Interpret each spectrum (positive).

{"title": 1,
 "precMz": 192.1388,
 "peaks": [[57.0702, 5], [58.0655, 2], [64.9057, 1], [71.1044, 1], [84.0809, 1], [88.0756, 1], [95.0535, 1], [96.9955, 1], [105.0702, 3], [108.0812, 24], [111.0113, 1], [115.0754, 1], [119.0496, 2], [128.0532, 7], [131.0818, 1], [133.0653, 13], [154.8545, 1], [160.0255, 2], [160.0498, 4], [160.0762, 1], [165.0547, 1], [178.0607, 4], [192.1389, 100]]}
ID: Ion C12H18NO+, likely [M+H]+ of C12H17NO; structure open. Observed at 14.9 min.

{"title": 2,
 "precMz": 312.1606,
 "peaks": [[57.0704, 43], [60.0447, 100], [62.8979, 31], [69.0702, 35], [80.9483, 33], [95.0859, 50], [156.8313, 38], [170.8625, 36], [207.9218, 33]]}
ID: Best ion formula, uncertain: C19H22NO3+. Observed at 15.0 min.
Chance of each structure for C19H18O3 [M+NH4]+: Tanshinone Iia, Cc1coc2c1C(=O)C(=O)c1c-2ccc2c1CCCC2(C)C, p=30%; none of these, p=70%

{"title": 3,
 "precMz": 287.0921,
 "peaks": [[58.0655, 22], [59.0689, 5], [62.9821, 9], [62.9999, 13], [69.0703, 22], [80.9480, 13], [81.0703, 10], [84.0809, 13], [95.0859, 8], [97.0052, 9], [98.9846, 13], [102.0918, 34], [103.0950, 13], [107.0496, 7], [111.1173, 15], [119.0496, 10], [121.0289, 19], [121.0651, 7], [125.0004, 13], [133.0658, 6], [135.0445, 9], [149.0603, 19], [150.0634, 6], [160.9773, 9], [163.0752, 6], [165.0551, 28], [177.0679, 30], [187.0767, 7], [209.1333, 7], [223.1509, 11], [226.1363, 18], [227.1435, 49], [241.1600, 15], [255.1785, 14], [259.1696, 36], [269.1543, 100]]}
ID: By mass alone: 102.0918 C5H12NO+, 84.0809 C5H10N+, 81.0703 C6H9+, 69.0703 C5H9+, 58.0655 C3H8N+. Observed at 14.9 min.

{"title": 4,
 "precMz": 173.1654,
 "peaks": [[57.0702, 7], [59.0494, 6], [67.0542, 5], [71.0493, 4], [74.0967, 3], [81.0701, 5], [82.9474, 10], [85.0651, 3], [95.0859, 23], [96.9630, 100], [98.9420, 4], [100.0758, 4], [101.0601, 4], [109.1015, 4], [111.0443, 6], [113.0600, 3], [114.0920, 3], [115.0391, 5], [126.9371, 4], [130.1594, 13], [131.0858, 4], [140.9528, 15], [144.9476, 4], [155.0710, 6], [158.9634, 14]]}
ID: Main product ions: 130.1594 C8H20N+, 95.0859 C7H11+, 59.0494 C3H7O+, 57.0702 C4H9+. Ion C9H21N2O+, likely [M+H]+ of C9H20N2O; structure open. Observed at 14.7 min.

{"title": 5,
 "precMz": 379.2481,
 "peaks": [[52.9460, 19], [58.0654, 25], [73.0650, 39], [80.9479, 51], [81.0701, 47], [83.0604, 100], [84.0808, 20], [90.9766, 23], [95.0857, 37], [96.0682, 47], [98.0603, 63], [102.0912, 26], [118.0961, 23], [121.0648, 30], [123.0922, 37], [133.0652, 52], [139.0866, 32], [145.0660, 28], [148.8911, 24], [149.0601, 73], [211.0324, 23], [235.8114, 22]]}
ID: By mass alone: 123.0922 C7H11N2+, 98.0603 C5H8NO+, 83.0604 C4H7N2+, 81.0701 C6H9+, 73.0650 C4H9O+. Observed at 14.8 min.

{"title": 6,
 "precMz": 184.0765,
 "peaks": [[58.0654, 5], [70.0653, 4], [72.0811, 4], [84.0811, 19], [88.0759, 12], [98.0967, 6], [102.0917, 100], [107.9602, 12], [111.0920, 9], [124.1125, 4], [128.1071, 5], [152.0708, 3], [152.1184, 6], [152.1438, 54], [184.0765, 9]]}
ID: By mass alone: 111.0920 C6H11N2+, 88.0759 C4H10NO+, 58.0654 C3H8N+. Observed at 14.6 min.

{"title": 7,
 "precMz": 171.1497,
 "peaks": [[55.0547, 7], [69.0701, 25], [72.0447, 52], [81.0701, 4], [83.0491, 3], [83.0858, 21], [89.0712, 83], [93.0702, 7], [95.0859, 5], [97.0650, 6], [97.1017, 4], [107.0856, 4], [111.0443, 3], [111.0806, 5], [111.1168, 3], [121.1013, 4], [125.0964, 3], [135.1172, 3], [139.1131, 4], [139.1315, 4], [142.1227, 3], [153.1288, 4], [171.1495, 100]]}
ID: Tentatively 3-Cyclohexyl-1,1-dimethylurea, CN(C)C(=O)NC1CCCCC1 (C9H18N2O, [M+H]+). Observed at 15.0 min.
Chance of each structure for C9H18N2O [M+H]+: 3-Cyclohexyl-1,1-dimethylurea, CN(C)C(=O)NC1CCCCC1, p=60%; none of these, p=40%

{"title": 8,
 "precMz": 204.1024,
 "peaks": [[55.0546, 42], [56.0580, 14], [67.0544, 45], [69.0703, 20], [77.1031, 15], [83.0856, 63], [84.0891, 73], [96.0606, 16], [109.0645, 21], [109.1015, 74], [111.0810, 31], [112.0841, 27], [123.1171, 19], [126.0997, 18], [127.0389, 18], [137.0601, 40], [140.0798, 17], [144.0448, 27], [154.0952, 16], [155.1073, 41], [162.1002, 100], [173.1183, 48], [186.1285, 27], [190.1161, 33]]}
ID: Best ion formula, uncertain: C12H14NO2+. This ion alone may not settle the call. Observed at 14.6 min.

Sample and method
Acquired on: Q Exactive
Preparation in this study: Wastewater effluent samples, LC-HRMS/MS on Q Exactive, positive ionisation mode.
Method: positive mode LC-MS/MS Q Exactive
Material: wastewater effluent
Project: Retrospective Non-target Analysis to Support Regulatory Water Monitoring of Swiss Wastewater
